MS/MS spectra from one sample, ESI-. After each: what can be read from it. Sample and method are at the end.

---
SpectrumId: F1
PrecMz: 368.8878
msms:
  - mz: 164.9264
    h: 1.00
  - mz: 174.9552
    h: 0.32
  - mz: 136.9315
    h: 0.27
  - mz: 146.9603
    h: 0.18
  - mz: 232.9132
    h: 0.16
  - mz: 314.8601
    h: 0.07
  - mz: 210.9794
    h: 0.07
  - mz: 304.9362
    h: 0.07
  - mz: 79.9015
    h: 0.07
Reads as inorganic or metal-containing ion. The spectrum may be mixed. Eluted at 724 s. Energy setting: 35.

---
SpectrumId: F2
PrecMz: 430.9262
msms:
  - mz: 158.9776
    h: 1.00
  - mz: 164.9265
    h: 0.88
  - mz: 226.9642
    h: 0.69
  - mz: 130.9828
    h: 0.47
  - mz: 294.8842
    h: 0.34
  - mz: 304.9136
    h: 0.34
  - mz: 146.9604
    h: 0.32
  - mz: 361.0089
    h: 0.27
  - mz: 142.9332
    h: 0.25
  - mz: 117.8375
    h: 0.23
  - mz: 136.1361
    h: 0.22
Reads as inorganic or metal-containing ion. Eluted at 724 s. Energy setting: 35.

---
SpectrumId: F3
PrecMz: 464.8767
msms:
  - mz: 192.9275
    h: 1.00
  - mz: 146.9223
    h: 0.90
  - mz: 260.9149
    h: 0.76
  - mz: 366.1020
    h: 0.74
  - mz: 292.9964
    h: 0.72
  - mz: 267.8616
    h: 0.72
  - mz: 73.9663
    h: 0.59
Reads as inorganic or metal-containing ion. Eluted at 724 s. Energy setting: 35.

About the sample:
Instrument: Obitrap ID-X Tribrid
Run type: pooled QC
Method: HILIC, negative ESI, metabolomics
This injection: material: Bone
Title: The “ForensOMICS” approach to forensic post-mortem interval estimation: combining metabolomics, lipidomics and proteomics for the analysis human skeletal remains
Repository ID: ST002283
